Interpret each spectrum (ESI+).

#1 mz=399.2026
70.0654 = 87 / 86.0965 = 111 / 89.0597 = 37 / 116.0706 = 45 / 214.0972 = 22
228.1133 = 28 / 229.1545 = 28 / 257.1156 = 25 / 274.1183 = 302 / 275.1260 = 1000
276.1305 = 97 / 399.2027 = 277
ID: Small ions: 86.0965 C5H12N+, 70.0654 C4H8N+. Tentative formulas, best first: C21H27N4O4+ (93% of fragment height). Observed at 184 s.

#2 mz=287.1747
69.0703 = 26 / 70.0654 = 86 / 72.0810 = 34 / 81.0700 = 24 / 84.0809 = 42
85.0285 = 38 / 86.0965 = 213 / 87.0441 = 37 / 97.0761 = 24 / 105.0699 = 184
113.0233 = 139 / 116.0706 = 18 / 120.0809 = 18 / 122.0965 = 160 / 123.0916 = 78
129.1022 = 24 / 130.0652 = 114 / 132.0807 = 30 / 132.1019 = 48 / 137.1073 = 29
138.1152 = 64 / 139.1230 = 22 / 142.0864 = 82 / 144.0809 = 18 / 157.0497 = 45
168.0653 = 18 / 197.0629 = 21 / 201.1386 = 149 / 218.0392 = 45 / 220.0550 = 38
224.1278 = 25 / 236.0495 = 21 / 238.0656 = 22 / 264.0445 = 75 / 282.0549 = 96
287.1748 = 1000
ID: Ion formula probably C17H23N2O2+. Another ion of the same compound would help confirm this. (p = 0.54). Observed at 185 s.
Fragment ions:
  69.0703 C5H9+
  70.0654 C4H8N+
  72.0810 C4H10N+
  81.0700 C6H9+
  84.0809 C5H10N+
  85.0285 C4H5O2+
  86.0965 C5H12N+
  87.0441 C4H7O2+
  97.0761 C5H9N2+
  105.0699 C8H9+
  116.0706 C5H10NO2+
  120.0809 C8H10N+
  122.0965 C8H12N+
  123.0916 C7H11N2+
  129.1022 C6H13N2O+
  130.0652 C9H8N+
  132.0807 C9H10N+
  132.1019 C6H14NO2+
  137.1073 C8H13N2+
  139.1230 C8H15N2+
  142.0864 C7H12NO2+
  144.0809 C10H10N+
  201.1386 C13H17N2+ loss of C4H6O2
  287.1748 C17H23N2O2+ precursor

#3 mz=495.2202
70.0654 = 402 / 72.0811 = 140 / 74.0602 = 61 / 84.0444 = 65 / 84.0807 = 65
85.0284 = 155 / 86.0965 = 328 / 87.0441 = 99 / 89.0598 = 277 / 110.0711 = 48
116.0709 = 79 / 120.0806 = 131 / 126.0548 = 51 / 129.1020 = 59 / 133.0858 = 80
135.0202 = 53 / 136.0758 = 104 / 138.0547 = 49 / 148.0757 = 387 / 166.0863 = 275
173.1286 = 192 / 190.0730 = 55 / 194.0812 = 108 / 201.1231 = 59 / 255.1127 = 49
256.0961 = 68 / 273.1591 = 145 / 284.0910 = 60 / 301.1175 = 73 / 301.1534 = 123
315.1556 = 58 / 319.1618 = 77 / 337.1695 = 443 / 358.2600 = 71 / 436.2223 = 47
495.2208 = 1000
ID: Small ions: 173.1286 C8H17N2O2+, 136.0758 C8H10NO+, 129.1020 C6H13N2O+, 126.0548 C6H8NO2+, 120.0806 C8H10N+, 116.0709 C5H10NO2+, 110.0711 C5H8N3+, 89.0598 C4H9O2+, 87.0441 C4H7O2+, 86.0965 C5H12N+, 85.0284 C4H5O2+, 84.0807 C5H10N+, 84.0444 C4H6NO+, 74.0602 C3H8NO+, 72.0811 C4H10N+, 70.0654 C4H8N+. Commonly read as 136.0758 (tyrosine immonium), 120.0806 (phenylalanine immonium), 89.0598 (polyethylene glycol unit), though other structures fit. Observed at 186 s.

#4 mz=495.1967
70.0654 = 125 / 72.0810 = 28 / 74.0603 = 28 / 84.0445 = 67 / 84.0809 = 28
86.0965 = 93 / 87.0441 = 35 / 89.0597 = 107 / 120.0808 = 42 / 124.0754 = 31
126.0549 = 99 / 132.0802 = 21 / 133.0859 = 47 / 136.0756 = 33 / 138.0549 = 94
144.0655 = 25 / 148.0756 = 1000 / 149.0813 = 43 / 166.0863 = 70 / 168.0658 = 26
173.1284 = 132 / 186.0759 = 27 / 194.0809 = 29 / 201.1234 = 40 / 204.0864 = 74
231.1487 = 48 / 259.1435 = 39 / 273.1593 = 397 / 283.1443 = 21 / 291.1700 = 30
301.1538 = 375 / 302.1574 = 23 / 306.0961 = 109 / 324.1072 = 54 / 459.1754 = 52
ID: Ion formula probably C23H31N2O10+. (p = 0.57). Observed at 190 s.
Fragment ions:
  70.0654 C4H8N+
  84.0445 C4H6NO+
  86.0965 C5H12N+
  89.0597 C4H9O2+
  120.0808 C8H10N+
  126.0549 C6H8NO2+
  138.0549 C7H8NO2+
  148.0756 C9H10NO+
  166.0863 C9H12NO2+
  173.1284 C8H17N2O2+
  204.0864 C8H14NO5+
  231.1487 C14H19N2O+
  273.1593 C16H21N2O2+
  301.1538 C17H21N2O3+
  306.0961 C15H16NO6+
  324.1072 C15H18NO7+
  459.1754 C23H27N2O8+ loss of 2 H2O

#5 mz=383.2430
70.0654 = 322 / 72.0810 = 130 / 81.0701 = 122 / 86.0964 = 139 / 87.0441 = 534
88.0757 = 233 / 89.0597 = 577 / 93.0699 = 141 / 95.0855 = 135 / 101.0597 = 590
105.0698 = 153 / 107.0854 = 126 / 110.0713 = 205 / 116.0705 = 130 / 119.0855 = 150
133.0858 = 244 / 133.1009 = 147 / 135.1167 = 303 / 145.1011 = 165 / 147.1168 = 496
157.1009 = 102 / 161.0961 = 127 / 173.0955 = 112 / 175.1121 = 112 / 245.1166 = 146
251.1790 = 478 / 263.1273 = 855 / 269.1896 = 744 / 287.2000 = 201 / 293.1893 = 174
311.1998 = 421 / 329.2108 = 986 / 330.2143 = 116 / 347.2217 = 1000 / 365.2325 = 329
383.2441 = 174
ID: Neutral losses: H2O to 365.2325, 2 H2O to 347.2217, 3 H2O to 329.2108. Small ions: 157.1009 C12H13+, 147.1168 C11H15+, 145.1011 C11H13+, 135.1167 C10H15+, 119.0855 C9H11+, 116.0705 C5H10NO2+, 110.0713 C5H8N3+, 107.0854 C8H11+, 105.0698 C8H9+, 101.0597 C5H9O2+, 95.0855 C7H11+, 93.0699 C7H9+, 89.0597 C4H9O2+, 88.0757 C4H10NO+, 87.0441 C4H7O2+, 86.0964 C5H12N+, 81.0701 C6H9+, 72.0810 C4H10N+, 70.0654 C4H8N+. Commonly read as 110.0713 (histidine immonium), 89.0597 (polyethylene glycol unit), 70.0654 (proline immonium), though other structures fit. Observed at 190 s.

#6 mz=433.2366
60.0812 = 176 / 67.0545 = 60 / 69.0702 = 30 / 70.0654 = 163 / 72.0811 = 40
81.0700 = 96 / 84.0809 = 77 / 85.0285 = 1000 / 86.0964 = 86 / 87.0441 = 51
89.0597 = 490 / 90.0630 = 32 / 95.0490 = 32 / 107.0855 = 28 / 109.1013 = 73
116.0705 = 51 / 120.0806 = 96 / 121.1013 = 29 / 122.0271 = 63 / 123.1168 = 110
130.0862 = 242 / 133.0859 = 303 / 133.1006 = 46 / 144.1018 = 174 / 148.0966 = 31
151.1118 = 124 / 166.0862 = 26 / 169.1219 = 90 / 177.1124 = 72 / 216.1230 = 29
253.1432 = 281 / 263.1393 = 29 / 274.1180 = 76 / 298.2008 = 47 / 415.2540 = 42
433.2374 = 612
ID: Ion C20H37N2O6S+, likely [M+H]+ of C20H36N2O6S; structure open. (p = 0.88). Observed at 191 s.
Chance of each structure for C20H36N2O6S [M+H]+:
  CCCCCC=CC(CC(=O)OC(CC(=O)[O-])C[N+](C)(C)C)SCC(N)C(=O)O (in silico): 14%
  CCCCCC=CC(CC(=O)OC(CCC(=O)[O-])[N+](C)(C)C)SCC(N)C(=O)O (in silico): 3%
  something else: 83%
Fragment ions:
  60.0812 C3H10N+
  67.0545 C5H7+
  70.0654 C4H8N+
  72.0811 C4H10N+
  81.0700 C6H9+
  84.0809 C5H10N+
  85.0285 C4H5O2+
  86.0964 C5H12N+
  87.0441 C4H7O2+
  89.0597 C4H9O2+
  109.1013 C8H13+
  116.0705 C5H10NO2+
  120.0806 C8H10N+
  122.0271 C3H8NO2S+
  123.1168 C9H15+
  130.0862 C6H12NO2+
  144.1018 C7H14NO2+
  151.1118 C10H15O+
  169.1219 C10H17O2+
  177.1124 C8H17O4+
  253.1432 C14H21O4+
  298.2008 C16H28NO4+
  433.2374 C20H37N2O6S+ precursor

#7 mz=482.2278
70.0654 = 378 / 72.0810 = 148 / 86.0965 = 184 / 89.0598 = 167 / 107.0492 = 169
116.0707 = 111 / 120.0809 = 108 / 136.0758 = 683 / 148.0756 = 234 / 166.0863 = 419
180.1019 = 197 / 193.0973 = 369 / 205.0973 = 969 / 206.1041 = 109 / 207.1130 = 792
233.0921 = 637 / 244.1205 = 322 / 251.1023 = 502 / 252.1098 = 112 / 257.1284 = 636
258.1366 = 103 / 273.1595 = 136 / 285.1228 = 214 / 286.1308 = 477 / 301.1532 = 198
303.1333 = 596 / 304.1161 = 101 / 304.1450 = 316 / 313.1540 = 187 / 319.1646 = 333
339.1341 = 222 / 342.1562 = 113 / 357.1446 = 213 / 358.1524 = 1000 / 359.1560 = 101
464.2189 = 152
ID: Neutral losses: H2O to 464.2189. Tentative formulas, best first: C26H32N3O6+ (100% of fragment height). The first would be C26H31N3O6 as [M+H]+. Assuming C26H32N3O6+: main product ions: 464.2189 C26H30N3O5+, 357.1446 C19H21N2O5+, 339.1341 C19H19N2O4+, 319.1646 C17H23N2O4+, 313.1540 C18H21N2O3+, 304.1450 C19H18N3O+, 303.1333 C16H19N2O4+, 285.1228 C16H17N2O3+, 273.1595 C16H21N2O2+, 257.1284 C15H17N2O2+, 251.1023 C12H15N2O4+, 233.0921 C12H13N2O3+, 207.1130 C11H15N2O2+, 205.0973 C11H13N2O2+, 193.0973 C10H13N2O2+, 180.1019 C10H14NO2+, 166.0863 C9H12NO2+, 148.0756 C9H10NO+, 136.0758 C8H10NO+, 120.0809 C8H10N+, 116.0707 C5H10NO2+, 107.0492 C7H7O+, 86.0965 C5H12N+, 72.0810 C4H10N+, 70.0654 C4H8N+. Observed at 195 s.

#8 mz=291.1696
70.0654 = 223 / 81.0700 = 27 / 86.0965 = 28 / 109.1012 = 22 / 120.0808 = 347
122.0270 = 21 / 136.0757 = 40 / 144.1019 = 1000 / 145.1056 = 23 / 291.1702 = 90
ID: Ion C16H23N2O3+, likely [M+H]+ of C16H22N2O3; structure open. (p = 0.71). Observed at 198 s.
Chance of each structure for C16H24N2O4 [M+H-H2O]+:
  Bestatin, CC(C)CC(NC(=O)C(O)C(N)Cc1ccccc1)C(=O)O: 11%
  something else: 89%
Fragment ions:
  70.0654 C4H8N+
  120.0808 C8H10N+
  136.0757 C8H10NO+
  144.1019 C7H14NO2+
  291.1702 C16H23N2O3+ precursor

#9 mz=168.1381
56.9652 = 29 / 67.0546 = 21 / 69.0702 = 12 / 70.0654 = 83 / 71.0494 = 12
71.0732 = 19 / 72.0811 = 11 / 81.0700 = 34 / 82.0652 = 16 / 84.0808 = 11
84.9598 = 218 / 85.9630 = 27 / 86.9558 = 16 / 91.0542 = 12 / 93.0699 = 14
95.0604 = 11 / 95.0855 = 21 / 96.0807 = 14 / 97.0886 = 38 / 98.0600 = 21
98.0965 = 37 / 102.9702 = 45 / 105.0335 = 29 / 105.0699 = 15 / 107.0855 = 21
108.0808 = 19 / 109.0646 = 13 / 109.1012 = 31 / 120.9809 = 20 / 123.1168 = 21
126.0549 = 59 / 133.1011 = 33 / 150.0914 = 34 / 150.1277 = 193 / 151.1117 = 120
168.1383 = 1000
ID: Composition C10H18NO+; not identified further. (p = 0.99). Observed at 200 s.
Chance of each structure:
  Atagabalin, CC1CC(CN)(CC(=O)O)CC1C as [M+H-H2O]+: 25%
  Buccoxime, CC12CCCC(C)(CC1)C2=NO as [M+H]+: 8%
  something else: 67%
Fragment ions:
  67.0546 C5H7+
  69.0702 C5H9+ loss of C5H9NO
  70.0654 C4H8N+ loss of C6H10O
  71.0494 C4H7O+ loss of C6H11N
  72.0811 C4H10N+ loss of C6H8O
  81.0700 C6H9+ loss of C4H9NO
  82.0652 C5H8N+ loss of C5H10O
  84.0808 C5H10N+ loss of C5H8O
  91.0542 C7H7+ loss of C3H11NO
  93.0699 C7H9+ loss of C3H9NO
  95.0855 C7H11+ loss of C3H7NO
  96.0807 C6H10N+ loss of C4H8O
  98.0600 C5H8NO+ loss of C5H10
  98.0965 C6H12N+ loss of C4H6O
  105.0699 C8H9+ loss of C2H9NO
  107.0855 C8H11+ loss of C2H7NO
  108.0808 C7H10N+ loss of C3H8O
  109.0646 C7H9O+ loss of C3H9N
  109.1012 C8H13+ loss of C2H5NO
  123.1168 C9H15+ loss of CH3NO
  150.1277 C10H16N+ loss of H2O
  151.1117 C10H15O+ loss of NH3
  168.1383 C10H18NO+ precursor

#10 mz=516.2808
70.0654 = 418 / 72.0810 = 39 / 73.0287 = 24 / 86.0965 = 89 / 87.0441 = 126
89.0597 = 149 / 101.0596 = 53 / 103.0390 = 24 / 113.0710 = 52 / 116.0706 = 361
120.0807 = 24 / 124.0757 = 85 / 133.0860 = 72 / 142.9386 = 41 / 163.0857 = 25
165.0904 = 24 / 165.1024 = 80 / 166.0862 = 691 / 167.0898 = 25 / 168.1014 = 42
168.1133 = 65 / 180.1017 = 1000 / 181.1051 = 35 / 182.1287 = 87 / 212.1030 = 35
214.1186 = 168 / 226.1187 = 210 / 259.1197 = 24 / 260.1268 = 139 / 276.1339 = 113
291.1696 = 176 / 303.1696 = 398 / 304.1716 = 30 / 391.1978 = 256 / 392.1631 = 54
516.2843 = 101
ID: Ion formula probably C26H38N5O6+. (p = 0.63). Observed at 203 s.
Fragment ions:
  70.0654 C4H8N+
  86.0965 C5H12N+
  87.0441 C4H7O2+
  101.0596 C5H9O2+
  113.0710 C5H9N2O+
  116.0706 C5H10NO2+
  124.0757 C7H10NO+
  165.1024 C9H13N2O+
  166.0862 C9H12NO2+
  168.1014 C9H14NO2+
  168.1133 C8H14N3O+
  180.1017 C10H14NO2+
  182.1287 C9H16N3O+
  214.1186 C9H16N3O3+
  226.1187 C10H16N3O3+
  260.1268 C13H16N4O2+•
  276.1339 C14H18N3O3+
  291.1696 C16H23N2O3+
  303.1696 C17H23N2O3+
  391.1978 C19H27N4O5+
  516.2843 C26H38N5O6+ precursor

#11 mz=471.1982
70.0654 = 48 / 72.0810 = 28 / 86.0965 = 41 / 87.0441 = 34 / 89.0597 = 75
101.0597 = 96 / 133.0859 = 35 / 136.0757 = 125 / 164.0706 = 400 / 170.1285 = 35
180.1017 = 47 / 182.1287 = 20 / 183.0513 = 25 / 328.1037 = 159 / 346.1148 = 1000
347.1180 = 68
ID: Small ions: 136.0757 C8H10NO+, 101.0597 C5H9O2+, 89.0597 C4H9O2+. Observed at 204 s.

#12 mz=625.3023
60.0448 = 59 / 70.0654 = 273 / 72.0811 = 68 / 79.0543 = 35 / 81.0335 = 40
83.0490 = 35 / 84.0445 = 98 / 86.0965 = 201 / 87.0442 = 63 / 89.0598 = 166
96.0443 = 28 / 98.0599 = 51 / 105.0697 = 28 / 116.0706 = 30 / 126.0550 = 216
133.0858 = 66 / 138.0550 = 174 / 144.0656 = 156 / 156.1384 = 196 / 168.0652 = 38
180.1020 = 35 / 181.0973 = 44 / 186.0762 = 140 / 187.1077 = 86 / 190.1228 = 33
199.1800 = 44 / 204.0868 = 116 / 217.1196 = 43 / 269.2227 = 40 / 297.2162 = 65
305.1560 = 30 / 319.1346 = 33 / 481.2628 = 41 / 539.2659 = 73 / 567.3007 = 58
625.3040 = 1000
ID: Small ions: 156.1384 C9H18NO+, 144.0656 C6H10NO3+, 138.0550 C7H8NO2+, 126.0550 C6H8NO2+, 116.0706 C5H10NO2+, 105.0697 C8H9+, 98.0599 C5H8NO+, 96.0443 C5H6NO+, 89.0598 C4H9O2+, 87.0442 C4H7O2+, 86.0965 C5H12N+, 84.0445 C4H6NO+, 83.0490 C5H7O+, 81.0335 C5H5O+, 79.0543 C6H7+, 72.0811 C4H10N+, 70.0654 C4H8N+, 60.0448 C2H6NO+. Commonly read as 89.0598 (polyethylene glycol unit), 86.0965 (leucine or isoleucine immonium), 84.0445 (glutamate or glutamine fragment), though other structures fit. Observed at 204 s.

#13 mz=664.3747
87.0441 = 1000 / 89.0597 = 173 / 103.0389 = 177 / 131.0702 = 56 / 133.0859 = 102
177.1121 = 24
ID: Small ions: 131.0702 C6H11O3+, 103.0389 C4H7O3+, 89.0597 C4H9O2+, 87.0441 C4H7O2+. Commonly read as 89.0597 (polyethylene glycol unit), though other structures fit. Tentative formulas, best first: C28H58NO16+ (97% of fragment height). Observed at 208 s.

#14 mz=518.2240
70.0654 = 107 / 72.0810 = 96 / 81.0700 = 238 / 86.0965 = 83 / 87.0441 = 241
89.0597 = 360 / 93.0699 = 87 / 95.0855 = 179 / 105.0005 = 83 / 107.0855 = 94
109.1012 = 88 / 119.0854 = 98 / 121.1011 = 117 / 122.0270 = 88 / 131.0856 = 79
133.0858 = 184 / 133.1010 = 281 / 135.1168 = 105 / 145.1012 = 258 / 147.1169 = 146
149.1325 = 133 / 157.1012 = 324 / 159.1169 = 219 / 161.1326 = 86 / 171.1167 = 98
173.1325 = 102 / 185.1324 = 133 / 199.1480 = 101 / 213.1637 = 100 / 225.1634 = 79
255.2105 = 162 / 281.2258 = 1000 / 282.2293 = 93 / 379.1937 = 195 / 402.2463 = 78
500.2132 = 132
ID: Neutral losses: H2O to 500.2132. Tentative formulas, best first: C23H36NO12+ (95% of fragment height); C24H40NO7S2+ (100% of fragment height). Assuming C23H36NO12+: main product ions: 500.2132 C23H34NO11+, 281.2258 C21H29+, 255.2105 C19H27+, 225.1634 C17H21+, 213.1637 C16H21+, 199.1480 C15H19+, 185.1324 C14H17+, 173.1325 C13H17+, 171.1167 C13H15+, 161.1326 C12H17+, 159.1169 C12H15+, 157.1012 C12H13+, 149.1325 C11H17+, 147.1169 C11H15+, 145.1012 C11H13+, 135.1168 C10H15+, 131.0856 C10H11+, 121.1011 C9H13+, 119.0854 C9H11+, 109.1012 C8H13+, 107.0855 C8H11+, 95.0855 C7H11+, 93.0699 C7H9+, 89.0597 C4H9O2+, 87.0441 C4H7O2+, 86.0965 C5H12N+, 81.0700 C6H9+, 72.0810 C4H10N+, 70.0654 C4H8N+. Observed at 208 s.

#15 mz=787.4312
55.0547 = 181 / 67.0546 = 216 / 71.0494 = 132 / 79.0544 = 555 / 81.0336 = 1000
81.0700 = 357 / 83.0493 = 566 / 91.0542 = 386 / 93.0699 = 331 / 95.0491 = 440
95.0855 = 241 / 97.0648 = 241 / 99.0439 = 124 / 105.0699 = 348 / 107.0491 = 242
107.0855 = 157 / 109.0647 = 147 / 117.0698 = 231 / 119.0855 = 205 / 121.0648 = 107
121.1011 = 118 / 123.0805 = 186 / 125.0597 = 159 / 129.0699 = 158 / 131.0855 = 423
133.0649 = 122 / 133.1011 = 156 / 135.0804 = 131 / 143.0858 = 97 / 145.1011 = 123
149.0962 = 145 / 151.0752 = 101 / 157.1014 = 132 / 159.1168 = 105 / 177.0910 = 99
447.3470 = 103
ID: Small ions: 159.1168 C12H15+, 157.1014 C12H13+, 149.0962 C10H13O+, 145.1011 C11H13+, 143.0858 C11H11+, 135.0804 C9H11O+, 131.0855 C10H11+, 129.0699 C10H9+, 125.0597 C7H9O2+, 123.0805 C8H11O+, 121.1011 C9H13+, 121.0648 C8H9O+, 119.0855 C9H11+, 117.0698 C9H9+, 109.0647 C7H9O+, 107.0855 C8H11+, 107.0491 C7H7O+, 105.0699 C8H9+, 99.0439 C5H7O2+, 97.0648 C6H9O+, 95.0855 C7H11+, 95.0491 C6H7O+, 93.0699 C7H9+, 91.0542 C7H7+, 83.0493 C5H7O+, 81.0700 C6H9+, 81.0336 C5H5O+, 79.0544 C6H7+, 71.0494 C4H7O+, 67.0546 C5H7+, 55.0547 C4H7+. Commonly read as 91.0542 (benzyl or tropylium), though other structures fit. Observed at 219 s.

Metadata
Species: Homo sapiens
Instrument: Q Exactive
Study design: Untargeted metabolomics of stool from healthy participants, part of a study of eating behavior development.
Extract: ethanol-water (9:1)
Material: stool
Method: C18 RP-UHPLC, Q Exactive, positive mode
Clinical group: healthy
Project: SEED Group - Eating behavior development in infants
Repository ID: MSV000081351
